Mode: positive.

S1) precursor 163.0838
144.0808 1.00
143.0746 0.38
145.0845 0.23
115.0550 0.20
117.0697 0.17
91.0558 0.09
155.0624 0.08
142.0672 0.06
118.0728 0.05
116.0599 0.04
No confident match or formula. It comes off at 1.2 min.

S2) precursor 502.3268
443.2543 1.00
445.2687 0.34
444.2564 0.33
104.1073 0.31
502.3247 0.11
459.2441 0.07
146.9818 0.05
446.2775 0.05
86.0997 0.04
C24H50NNaO6P+; most likely C24H50NO6P as [M+Na]+. No structure assigned. Likely class: Glycerophospholipids. It comes off at 7.2 min.
Annotated peaks: m/z 104.1073 C5H14NO+; m/z 146.9818 C2H5NaO4P+; m/z 443.2543 C21H41NaO6P+ loss of C3H9N; m/z 502.3247 C24H50NNaO6P+ (precursor)

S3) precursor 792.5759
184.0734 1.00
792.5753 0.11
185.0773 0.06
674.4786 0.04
Likely the lipid PC 34:1;O2 (C42H82NO10P, [M+H]+). It comes off at 8.2 min.
Annotated peaks: m/z 184.0734 C5H15NO4P+; m/z 674.4786 C36H69NO8P+; m/z 792.5753 C42H83NO10P+ (precursor)

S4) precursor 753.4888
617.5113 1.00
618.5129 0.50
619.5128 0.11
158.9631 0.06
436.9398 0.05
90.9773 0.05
Tentative formulas, best first: C44H69N2O6S+ (score 0.10, explains 84%). It comes off at 12.5 min.

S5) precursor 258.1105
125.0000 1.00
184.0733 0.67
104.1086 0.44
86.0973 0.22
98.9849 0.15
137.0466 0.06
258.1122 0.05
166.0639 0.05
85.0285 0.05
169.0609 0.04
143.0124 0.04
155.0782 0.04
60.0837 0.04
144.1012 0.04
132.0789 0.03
Tentative composition C8H21NO6P+. The call may need more than this one scan. It comes off at 0.3 min.
Annotated peaks: m/z 85.0285 C4H5O2+; m/z 86.0973 C5H12N+; m/z 98.9849 H4O4P+; m/z 125.0000 C2H6O4P+; m/z 166.0639 C5H13NO3P+ loss of C3H8O3; m/z 184.0733 C5H15NO4P+ loss of C3H6O2; m/z 258.1122 C8H21NO6P+ (precursor)

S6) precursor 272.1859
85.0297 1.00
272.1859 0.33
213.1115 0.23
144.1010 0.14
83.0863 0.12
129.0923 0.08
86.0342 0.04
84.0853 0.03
Tentative composition C14H26NO4+. The call may need more than this one scan. It comes off at 3.5 min.
Annotated peaks: m/z 83.0863 C6H11+; m/z 85.0297 C4H5O2+; m/z 129.0923 C7H13O2+; m/z 272.1859 C14H26NO4+ (precursor)

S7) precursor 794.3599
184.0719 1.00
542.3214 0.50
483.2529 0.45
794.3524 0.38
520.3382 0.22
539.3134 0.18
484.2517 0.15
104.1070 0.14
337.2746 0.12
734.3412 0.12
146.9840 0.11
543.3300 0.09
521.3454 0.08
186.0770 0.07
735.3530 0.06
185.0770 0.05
Neutral losses: C2H4O2 to 734.3412. Low-mass fragments fit 104.1070 C5H14NO+. It comes off at 6.7 min.

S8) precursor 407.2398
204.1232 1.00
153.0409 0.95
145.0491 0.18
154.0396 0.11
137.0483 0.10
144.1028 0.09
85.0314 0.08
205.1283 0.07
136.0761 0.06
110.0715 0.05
The ion at 204.1232 would be the monomer if this is a proton-bound dimer. Low-mass fragments fit 144.1028 C7H14NO2+, 110.0715 C5H8N3+. It comes off at 0.3 min.

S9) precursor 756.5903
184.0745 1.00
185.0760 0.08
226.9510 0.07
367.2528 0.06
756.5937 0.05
C43H83NO7P+; most likely C43H82NO7P as [M+H]+. No structure assigned. Likely class: Glycerophospholipids. It comes off at 9.9 min.
Annotated peaks: m/z 184.0745 C5H15NO4P+; m/z 756.5937 C43H83NO7P+ (precursor)

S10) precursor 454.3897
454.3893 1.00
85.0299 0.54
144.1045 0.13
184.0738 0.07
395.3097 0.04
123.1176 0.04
The ion is C27H52NO4+. A better scan would help confirm this. It comes off at 8.2 min.

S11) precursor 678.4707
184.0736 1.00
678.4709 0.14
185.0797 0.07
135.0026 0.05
Tentative composition C35H69NO9P+. It comes off at 8.7 min.
Annotated peaks: m/z 184.0736 C5H15NO4P+; m/z 678.4709 C35H69NO9P+ (precursor)

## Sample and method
Source given for the study: food metagenome
Mass spectrometer: maXis
Preparation in this study: Ethanol-water (19:1) extraction using FoodOmics protocol; sulfadimethoxine internal standard; C18 reverse-phase UHPLC; Bruker maXis Impact HD, ESI positive, MS and MS/MS.
Strain: organic, Sun Fed Ranch
Method: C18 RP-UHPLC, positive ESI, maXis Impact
Material: ground meat
Extract: ethanol-water (19:1)
Title: Sytem wide MS class 2018 Food group 1 meat
Tags: meat, food, GFOP
Repository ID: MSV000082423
